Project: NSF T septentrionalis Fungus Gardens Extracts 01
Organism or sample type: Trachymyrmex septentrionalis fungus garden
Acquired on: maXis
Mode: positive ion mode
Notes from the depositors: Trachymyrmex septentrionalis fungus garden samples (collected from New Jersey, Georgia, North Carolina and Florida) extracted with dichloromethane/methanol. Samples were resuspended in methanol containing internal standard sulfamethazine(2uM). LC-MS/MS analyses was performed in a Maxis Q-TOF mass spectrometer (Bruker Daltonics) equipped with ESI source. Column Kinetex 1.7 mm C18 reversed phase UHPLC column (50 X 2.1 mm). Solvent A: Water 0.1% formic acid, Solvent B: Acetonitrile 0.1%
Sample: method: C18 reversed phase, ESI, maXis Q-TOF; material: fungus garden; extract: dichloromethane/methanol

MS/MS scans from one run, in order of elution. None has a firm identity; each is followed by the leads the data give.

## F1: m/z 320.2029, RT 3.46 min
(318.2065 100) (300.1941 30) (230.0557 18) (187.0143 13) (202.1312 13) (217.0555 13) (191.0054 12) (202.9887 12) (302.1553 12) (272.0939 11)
Tentative composition C19H28NO3+. What was isolated is the M+2 isotope of that ion. (p = 0.76)

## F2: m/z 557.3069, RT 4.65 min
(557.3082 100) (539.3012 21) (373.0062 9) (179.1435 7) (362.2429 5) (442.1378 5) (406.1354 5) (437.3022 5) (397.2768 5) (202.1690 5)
Tentative composition C30H46NaO8+. This ion alone may not settle the call.

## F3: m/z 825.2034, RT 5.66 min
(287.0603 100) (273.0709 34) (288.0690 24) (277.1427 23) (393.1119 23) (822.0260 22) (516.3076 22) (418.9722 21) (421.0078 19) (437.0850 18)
Tentative composition C43H37O17+.

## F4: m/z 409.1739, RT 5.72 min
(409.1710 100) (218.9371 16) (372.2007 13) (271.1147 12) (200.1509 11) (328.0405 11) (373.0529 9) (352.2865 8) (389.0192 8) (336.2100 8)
Tentative composition C21H26N2NaO5+. This ion alone may not settle the call.

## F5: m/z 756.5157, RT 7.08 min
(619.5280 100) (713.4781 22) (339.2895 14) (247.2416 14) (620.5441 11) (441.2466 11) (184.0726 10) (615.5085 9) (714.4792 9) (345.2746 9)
Probably PA 38:5;O, C41H71O9P, as [M+NH4]+. (p = 0.74).
Peak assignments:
  m/z 184.0726 C5H15NO4P+
  m/z 247.2416 C18H31+
  m/z 339.2895 C21H39O3+
  m/z 615.5085 C36H72O5P+
  m/z 619.5280 C39H71O5+

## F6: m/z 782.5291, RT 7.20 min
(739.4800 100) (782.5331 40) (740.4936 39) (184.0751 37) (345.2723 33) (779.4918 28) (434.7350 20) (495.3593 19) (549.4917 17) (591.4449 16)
Tentative composition C41H78NNaO9P+. This ion alone may not settle the call.

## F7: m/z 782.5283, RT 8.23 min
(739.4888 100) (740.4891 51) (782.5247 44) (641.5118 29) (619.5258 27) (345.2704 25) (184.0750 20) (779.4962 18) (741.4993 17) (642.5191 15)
Tentative composition C41H78NNaO9P+. (p = 0.64).
Peak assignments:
  m/z 184.0750 C12H10NO+
  m/z 619.5258 C37H72NaO5+
  m/z 739.4888 C39H73NaO9P+ (C2H5N lost)
  m/z 782.5247 precursor

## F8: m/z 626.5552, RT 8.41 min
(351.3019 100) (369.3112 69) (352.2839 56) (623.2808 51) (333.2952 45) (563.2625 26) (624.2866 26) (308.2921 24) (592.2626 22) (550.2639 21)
Tentative composition C37H73N2O5+. What was isolated is the M+1 isotope of that ion.
